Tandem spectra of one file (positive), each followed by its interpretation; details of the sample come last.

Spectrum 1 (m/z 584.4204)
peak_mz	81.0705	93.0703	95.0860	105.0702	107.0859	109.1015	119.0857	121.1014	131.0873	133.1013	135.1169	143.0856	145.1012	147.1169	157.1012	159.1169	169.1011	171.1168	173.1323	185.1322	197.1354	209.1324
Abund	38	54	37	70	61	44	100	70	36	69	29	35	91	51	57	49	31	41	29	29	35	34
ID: Ranked ion formulas (unconfirmed): C38H54N3O2+ (score 0.17, explains 88%). Low-mass fragments fit 171.1168 C13H15+, 169.1011 C13H13+, 159.1169 C12H15+, 157.1012 C12H13+, 147.1169 C11H15+, 145.1012 C11H13+, 143.0856 C11H11+, 135.1169 C10H15+, 133.1013 C10H13+, 121.1014 C9H13+, 119.0857 C9H11+, 109.1015 C8H13+, 107.0859 C8H11+, 105.0702 C8H9+, 95.0860 C7H11+, 93.0703 C7H9+, 81.0705 C6H9+. It comes off at 348 s.

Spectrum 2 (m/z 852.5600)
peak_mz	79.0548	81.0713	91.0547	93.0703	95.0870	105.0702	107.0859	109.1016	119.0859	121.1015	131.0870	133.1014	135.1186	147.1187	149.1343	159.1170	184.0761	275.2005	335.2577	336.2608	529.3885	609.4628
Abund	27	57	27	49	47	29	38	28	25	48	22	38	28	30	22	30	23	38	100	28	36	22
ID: Best ion formula, uncertain: C43H83NO13P+. A better scan would help confirm this. It comes off at 348 s.
Assigned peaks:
609.4628 C35H63NO7+•
529.3885 C26H58O8P+
275.2005 C18H27O2+
184.0761 C12H10NO+
159.1170 C12H15+
133.1014 C10H13+
121.1015 C9H13+
119.0859 C9H11+
109.1016 C8H13+
107.0859 C8H11+
105.0702 C8H9+
93.0703 C7H9+
91.0547 C7H7+
79.0548 C6H7+

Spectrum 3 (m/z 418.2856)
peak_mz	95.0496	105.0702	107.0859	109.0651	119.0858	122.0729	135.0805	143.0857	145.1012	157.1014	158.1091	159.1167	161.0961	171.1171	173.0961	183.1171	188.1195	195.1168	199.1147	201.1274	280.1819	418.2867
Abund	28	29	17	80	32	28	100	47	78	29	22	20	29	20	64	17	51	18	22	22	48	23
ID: Ranked ion formulas (unconfirmed): C27H36N3O+ (score 0.79, explains 96%). If right, neutral C27H35N3O, [M+H]+. If C27H36N3O+: main product ions: 280.1819 C18H22N3+, 201.1274 C14H17O+, 195.1168 C15H15+, 188.1195 C11H14N3+, 183.1171 C14H15+, 173.0961 C12H13O+, 171.1171 C13H15+, 161.0961 C11H13O+, 159.1167 C12H15+, 157.1014 C12H13+, 145.1012 C11H13+, 143.0857 C11H11+, 135.0805 C9H11O+, 119.0858 C9H11+, 109.0651 C7H9O+, 107.0859 C8H11+, 105.0702 C8H9+, 95.0496 C6H7O+. It comes off at 351 s.

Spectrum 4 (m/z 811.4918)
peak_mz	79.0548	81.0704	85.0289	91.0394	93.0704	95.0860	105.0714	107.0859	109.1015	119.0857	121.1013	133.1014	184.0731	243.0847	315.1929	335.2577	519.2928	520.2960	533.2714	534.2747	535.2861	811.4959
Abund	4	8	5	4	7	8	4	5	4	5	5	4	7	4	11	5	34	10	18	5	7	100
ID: Low-mass fragments fit 133.1014 C10H13+, 121.1013 C9H13+, 119.0857 C9H11+, 109.1015 C8H13+, 107.0859 C8H11+, 95.0860 C7H11+, 93.0704 C7H9+, 91.0394 C3H7O3+, 85.0289 C4H5O2+, 81.0704 C6H9+, 79.0548 C6H7+. It comes off at 351 s.

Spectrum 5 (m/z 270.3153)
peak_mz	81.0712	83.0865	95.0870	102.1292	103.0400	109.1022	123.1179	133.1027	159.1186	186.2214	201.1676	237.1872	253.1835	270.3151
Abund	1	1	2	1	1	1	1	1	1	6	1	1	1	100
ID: Ion formula C18H40N+; adduct and structure open. A better scan would help confirm this. It comes off at 349 s.

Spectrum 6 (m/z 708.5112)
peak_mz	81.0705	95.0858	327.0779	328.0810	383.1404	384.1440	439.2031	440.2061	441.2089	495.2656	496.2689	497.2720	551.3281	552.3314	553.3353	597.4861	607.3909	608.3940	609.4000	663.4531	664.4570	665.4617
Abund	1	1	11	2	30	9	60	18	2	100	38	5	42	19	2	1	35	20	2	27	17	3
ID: Ranked ion formulas (unconfirmed): C44H71NO4P+ (score 0.14, explains 58%). It comes off at 352 s.

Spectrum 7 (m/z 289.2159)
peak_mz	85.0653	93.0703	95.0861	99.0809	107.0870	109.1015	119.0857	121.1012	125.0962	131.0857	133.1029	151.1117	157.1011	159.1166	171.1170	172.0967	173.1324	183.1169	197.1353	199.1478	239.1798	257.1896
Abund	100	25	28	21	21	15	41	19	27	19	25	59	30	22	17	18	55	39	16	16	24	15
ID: Ranked ion formulas (unconfirmed): C19H29O2+ (score 0.77, explains 70%). If C19H29O2+: fragments: 239.1798 C18H23+, 199.1478 C15H19+, 173.1324 C13H17+, 171.1170 C13H15+, 159.1166 C12H15+, 157.1011 C12H13+, 151.1117 C10H15O+, 131.0857 C10H11+, 125.0962 C8H13O+, 121.1012 C9H13+, 119.0857 C9H11+, 109.1015 C8H13+, 99.0809 C6H11O+, 95.0861 C7H11+, 93.0703 C7H9+, 85.0653 C5H9O+. Precursor loses CH4O to 257.1896. It comes off at 347 s.

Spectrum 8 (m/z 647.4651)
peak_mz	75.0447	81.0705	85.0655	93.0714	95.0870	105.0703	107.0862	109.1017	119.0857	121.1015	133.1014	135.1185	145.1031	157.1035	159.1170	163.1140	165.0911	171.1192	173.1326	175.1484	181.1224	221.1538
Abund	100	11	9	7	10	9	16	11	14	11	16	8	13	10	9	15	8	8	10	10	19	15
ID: Ranked ion formulas (unconfirmed): C35H68O8P+ (score 0.60, explains 78%); C42H63O5+ (score 0.12, explains 78%). If right, neutral C35H67O8P, [M+H]+. If C35H68O8P+: fragments: 221.1538 C14H21O2+, 181.1224 C11H17O2+, 175.1484 C13H19+, 173.1326 C13H17+, 165.0911 C10H13O2+, 159.1170 C12H15+, 133.1014 C10H13+, 121.1015 C9H13+, 119.0857 C9H11+, 109.1017 C8H13+, 107.0862 C8H11+, 105.0703 C8H9+, 85.0655 C5H9O+, 81.0705 C6H9+, 75.0447 C3H7O2+. It comes off at 346 s.

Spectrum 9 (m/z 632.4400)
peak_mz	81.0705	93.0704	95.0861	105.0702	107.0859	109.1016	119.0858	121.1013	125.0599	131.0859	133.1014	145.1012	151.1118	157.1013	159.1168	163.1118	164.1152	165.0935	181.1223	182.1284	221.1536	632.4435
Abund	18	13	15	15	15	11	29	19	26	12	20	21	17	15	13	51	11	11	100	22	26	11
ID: Low-mass fragments fit 163.1118 C11H15O+, 159.1168 C12H15+, 157.1013 C12H13+, 151.1118 C10H15O+, 145.1012 C11H13+, 133.1014 C10H13+, 131.0859 C10H11+, 125.0599 C7H9O2+, 121.1013 C9H13+, 119.0858 C9H11+, 109.1016 C8H13+, 107.0859 C8H11+, 105.0702 C8H9+, 95.0861 C7H11+, 93.0704 C7H9+, 81.0705 C6H9+. It comes off at 345 s.

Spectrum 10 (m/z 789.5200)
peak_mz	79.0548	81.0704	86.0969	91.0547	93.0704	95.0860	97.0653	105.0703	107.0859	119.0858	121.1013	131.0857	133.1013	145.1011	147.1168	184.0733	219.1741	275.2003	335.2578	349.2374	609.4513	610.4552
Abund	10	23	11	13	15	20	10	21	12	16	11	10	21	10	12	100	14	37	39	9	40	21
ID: Low-mass fragments fit 147.1168 C11H15+, 145.1011 C11H13+, 133.1013 C10H13+, 131.0857 C10H11+, 121.1013 C9H13+, 119.0858 C9H11+, 107.0859 C8H11+, 105.0703 C8H9+, 97.0653 C6H9O+, 95.0860 C7H11+, 93.0704 C7H9+, 91.0547 C7H7+, 86.0969 C5H12N+, 81.0704 C6H9+, 79.0548 C6H7+. It comes off at 351 s.

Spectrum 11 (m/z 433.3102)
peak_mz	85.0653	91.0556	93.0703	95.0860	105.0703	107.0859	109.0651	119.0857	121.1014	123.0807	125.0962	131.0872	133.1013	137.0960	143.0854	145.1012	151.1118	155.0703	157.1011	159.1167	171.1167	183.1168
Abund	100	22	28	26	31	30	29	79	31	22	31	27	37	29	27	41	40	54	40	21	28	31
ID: Best ion formula, uncertain: C30H41O2+. Class: Prenol lipids. It comes off at 353 s.
Assigned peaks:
183.1168 C14H15+
171.1167 C13H15+
159.1167 C12H15+
157.1011 C12H13+
151.1118 C10H15O+
145.1012 C11H13+
143.0854 C11H11+
137.0960 C9H13O+
133.1013 C10H13+
125.0962 C8H13O+
123.0807 C8H11O+
121.1014 C9H13+
119.0857 C9H11+
109.0651 C7H9O+
107.0859 C8H11+
105.0703 C8H9+
95.0860 C7H11+
93.0703 C7H9+
85.0653 C5H9O+
Possible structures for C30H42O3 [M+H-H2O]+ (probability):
CC(C=CC=C(C)C=CC1=C(C)CC(O)CC1(C)C)=CC=CC=C(C)C=CC(=O)C(C)(C)O (0.06)
CC(C=CC=C(C)C=CC12OC1(C)CC(O)CC2(C)C)=CC=CC=C(C)C=CC=C(C)CO (in silico) (0.05)
other (0.89)

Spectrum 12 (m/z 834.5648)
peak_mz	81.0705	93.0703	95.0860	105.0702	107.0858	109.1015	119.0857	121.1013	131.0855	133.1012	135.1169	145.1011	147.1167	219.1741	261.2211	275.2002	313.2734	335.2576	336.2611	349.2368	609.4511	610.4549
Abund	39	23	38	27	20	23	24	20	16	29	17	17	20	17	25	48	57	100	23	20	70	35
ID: Low-mass fragments fit 147.1167 C11H15+, 145.1011 C11H13+, 135.1169 C10H15+, 133.1012 C10H13+, 131.0855 C10H11+, 121.1013 C9H13+, 119.0857 C9H11+, 109.1015 C8H13+, 107.0858 C8H11+, 105.0702 C8H9+, 95.0860 C7H11+, 93.0703 C7H9+, 81.0705 C6H9+. It comes off at 350 s.

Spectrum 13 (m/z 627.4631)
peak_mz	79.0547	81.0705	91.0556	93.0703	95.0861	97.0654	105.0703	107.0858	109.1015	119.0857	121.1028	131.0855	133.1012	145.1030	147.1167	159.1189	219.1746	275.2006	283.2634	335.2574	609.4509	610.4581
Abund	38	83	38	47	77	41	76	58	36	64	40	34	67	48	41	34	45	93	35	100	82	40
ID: Best ion formula, uncertain: C39H63O6+. It comes off at 352 s.
Assigned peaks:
609.4509 C39H61O5+ (H2O lost)
283.2634 C18H35O2+
275.2006 C18H27O2+
219.1746 C15H23O+
147.1167 C11H15+
133.1012 C10H13+
131.0855 C10H11+
119.0857 C9H11+
109.1015 C8H13+
107.0858 C8H11+
105.0703 C8H9+
97.0654 C6H9O+
95.0861 C7H11+
93.0703 C7H9+
81.0705 C6H9+
79.0547 C6H7+

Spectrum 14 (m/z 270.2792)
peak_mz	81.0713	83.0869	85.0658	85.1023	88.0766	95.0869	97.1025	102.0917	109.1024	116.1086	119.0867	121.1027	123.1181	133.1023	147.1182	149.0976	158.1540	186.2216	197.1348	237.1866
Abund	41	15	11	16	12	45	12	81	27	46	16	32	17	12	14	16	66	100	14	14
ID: Ranked ion formulas (unconfirmed): C17H36NO+ (score 0.18, explains 26%). Low-mass fragments fit 158.1540 C9H20NO+, 102.0917 C5H12NO+. It comes off at 346 s.

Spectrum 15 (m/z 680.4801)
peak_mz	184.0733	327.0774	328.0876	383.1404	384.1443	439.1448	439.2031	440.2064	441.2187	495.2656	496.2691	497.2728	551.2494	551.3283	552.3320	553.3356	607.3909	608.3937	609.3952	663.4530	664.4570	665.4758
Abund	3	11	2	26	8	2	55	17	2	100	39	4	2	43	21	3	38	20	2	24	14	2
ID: [M+NH4]+ of C42H63O4P, probably Tris(2,4-di-tert-butylphenyl)phosphate, CC(C)(C)c1ccc(OP(=O)(Oc2ccc(C(C)(C)C)cc2C(C)(C)C)Oc2ccc(C(C)(C)C)cc2C(C)(C)C)c(C(C)(C)C)c1. It comes off at 352 s.
Assigned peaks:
663.4530 C42H64O4P+ (NH3 lost)
607.3909 C38H56O4P+ (C4H11N lost)
551.3283 C34H48O4P+
495.2656 C30H40O4P+
439.2031 C26H32O4P+
383.1404 C22H24O4P+
Possible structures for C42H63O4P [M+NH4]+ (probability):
Tris(2,4-di-tert-butylphenyl)phosphate, CC(C)(C)c1ccc(OP(=O)(Oc2ccc(C(C)(C)C)cc2C(C)(C)C)Oc2ccc(C(C)(C)C)cc2C(C)(C)C)c(C(C)(C)C)c1 (0.79)
other (0.21)

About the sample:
Sample origin: Zea mays
MS platform: Q-Exactive
Study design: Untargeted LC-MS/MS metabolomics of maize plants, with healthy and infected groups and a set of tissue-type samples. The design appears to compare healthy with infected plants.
Health: healthy
Method: Q-Exactive LC-MS/MS
Study: 3D-Maize I
Tags: Maize, Metabolomics, LC-MS/MS
